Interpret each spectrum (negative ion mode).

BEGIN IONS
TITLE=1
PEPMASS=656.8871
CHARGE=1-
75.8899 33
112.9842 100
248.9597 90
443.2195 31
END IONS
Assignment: Reads as inorganic or metal-containing ion. RT 5.0 min. Collision energy 25.

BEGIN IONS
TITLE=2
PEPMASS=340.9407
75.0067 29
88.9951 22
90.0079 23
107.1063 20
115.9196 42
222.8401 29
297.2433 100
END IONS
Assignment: Reads as inorganic or metal-containing ion. This scan alone may not settle the call. The spectrum may be mixed. RT 5.0 min. Collision energy 25.

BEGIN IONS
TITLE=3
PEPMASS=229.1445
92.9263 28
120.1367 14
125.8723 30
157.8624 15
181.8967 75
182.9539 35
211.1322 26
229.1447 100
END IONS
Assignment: Best ion formula, uncertain: C12H21O4-. Much of the strong signal is not assigned to this ion. RT 5.0 min. Collision energy 25.

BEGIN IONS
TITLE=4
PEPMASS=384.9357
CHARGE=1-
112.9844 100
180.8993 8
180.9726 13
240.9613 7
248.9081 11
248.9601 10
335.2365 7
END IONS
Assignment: Reads as salt cluster ion (C6O6F9Na2-). RT 5.0 min. Collision energy 25.

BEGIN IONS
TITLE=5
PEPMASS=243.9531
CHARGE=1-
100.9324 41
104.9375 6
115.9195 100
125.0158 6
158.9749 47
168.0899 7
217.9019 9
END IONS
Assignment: Reads as inorganic or metal-containing ion. RT 5.0 min. Collision energy 25.

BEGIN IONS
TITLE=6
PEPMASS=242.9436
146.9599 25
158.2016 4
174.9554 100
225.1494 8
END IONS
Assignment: Reads as inorganic or metal-containing ion. This scan alone may not settle the call. The spectrum may be mixed. RT 5.0 min. Collision energy 25.

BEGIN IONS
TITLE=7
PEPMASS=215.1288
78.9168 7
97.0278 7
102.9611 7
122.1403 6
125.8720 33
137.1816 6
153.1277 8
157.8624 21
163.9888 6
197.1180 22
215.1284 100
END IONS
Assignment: Likely formula C11H20O4 ([M-H]-, ion C11H19O4-). The spectrum may be mixed. RT 5.0 min. Collision energy 25.

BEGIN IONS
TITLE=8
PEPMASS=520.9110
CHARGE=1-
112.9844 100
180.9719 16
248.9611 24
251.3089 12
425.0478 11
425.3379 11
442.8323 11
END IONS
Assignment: Reads as inorganic or metal-containing ion. RT 5.1 min. Collision energy 25.

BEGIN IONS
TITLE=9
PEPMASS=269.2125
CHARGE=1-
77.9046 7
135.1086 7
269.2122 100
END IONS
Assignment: Best ion formula, uncertain: C16H29O3-. This scan alone may not settle the call. RT 5.1 min. Collision energy 25.

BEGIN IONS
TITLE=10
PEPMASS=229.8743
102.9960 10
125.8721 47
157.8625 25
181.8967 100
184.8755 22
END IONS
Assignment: Reads as inorganic or metal-containing ion. RT 5.1 min. Collision energy 25.

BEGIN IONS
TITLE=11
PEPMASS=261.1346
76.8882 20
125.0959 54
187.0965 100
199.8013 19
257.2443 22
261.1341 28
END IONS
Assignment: Best ion formula, uncertain: C12H21O6-. This scan alone may not settle the call. RT 5.1 min. Collision energy 25.

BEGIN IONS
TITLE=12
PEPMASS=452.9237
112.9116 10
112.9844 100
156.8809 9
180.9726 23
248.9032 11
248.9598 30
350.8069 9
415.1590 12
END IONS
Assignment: Reads as inorganic or metal-containing ion. RT 5.1 min. Collision energy 25.

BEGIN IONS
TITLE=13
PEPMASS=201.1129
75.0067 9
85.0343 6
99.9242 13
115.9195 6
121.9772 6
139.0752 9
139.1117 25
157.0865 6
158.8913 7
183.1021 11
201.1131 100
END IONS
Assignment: Best ion formula, uncertain: C10H17O4-. This scan alone may not settle the call. The spectrum may be mixed. RT 5.1 min. Collision energy 25.

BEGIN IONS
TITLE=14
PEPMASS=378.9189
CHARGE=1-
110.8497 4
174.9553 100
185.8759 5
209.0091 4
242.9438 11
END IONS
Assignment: Reads as inorganic or metal-containing ion. This scan alone may not settle the call. RT 5.1 min. Collision energy 25.

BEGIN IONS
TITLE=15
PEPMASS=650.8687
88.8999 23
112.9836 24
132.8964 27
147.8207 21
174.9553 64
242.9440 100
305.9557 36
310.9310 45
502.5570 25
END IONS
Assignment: Reads as inorganic or metal-containing ion. RT 5.1 min. Collision energy 25.

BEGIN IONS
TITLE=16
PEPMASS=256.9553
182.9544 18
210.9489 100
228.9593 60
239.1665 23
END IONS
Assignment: Reads as inorganic or metal-containing ion. The spectrum may be mixed. RT 5.1 min. Collision energy 25.

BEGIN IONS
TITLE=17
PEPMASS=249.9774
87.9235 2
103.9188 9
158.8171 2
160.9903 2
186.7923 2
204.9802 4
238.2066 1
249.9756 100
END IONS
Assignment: Reads as inorganic or metal-containing ion. This scan alone may not settle the call. RT 5.1 min. Collision energy 25.

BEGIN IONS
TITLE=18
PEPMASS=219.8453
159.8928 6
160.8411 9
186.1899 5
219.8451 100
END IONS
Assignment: Reads as inorganic or metal-containing ion. This scan alone may not settle the call. RT 5.1 min. Collision energy 25.

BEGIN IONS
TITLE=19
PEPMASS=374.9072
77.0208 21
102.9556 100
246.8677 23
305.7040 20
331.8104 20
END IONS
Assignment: Reads as inorganic or metal-containing ion. RT 5.1 min. Collision energy 25.

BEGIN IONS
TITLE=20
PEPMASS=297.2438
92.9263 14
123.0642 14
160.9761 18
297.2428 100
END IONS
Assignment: Best ion formula, uncertain: C18H33O3-. The spectrum may be mixed. RT 5.1 min. Collision energy 25.

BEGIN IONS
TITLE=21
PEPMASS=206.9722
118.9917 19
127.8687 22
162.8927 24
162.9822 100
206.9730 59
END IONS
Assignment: Reads as inorganic or metal-containing ion. RT 5.1 min. Collision energy 25.

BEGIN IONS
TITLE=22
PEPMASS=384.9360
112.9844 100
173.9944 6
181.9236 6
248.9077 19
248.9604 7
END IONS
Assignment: Reads as inorganic or metal-containing ion. RT 5.1 min. Collision energy 25.

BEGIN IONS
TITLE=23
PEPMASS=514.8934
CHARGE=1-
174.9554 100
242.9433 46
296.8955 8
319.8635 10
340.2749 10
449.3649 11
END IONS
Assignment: Reads as inorganic or metal-containing ion. RT 5.1 min. Collision energy 25.

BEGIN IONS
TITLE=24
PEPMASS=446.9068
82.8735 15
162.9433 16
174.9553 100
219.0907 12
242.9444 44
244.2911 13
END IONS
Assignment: Reads as inorganic or metal-containing ion. RT 5.1 min. Collision energy 25.

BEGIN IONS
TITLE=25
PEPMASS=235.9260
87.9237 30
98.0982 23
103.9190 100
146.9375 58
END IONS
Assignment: Reads as inorganic or metal-containing ion. RT 5.2 min. Collision energy 25.

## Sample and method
Species: Homo sapiens
Instrument: Thermo Q Exactive Orbitrap
Run details: blank injection
Material: renal cancer cells
Genotype: control shRNA (shNC)
Strain: RCC4
Extract: methanol-chloroform lipid extraction
Medium: DMEM with 10% fetal bovine serum
Method: negative ion mode
Title: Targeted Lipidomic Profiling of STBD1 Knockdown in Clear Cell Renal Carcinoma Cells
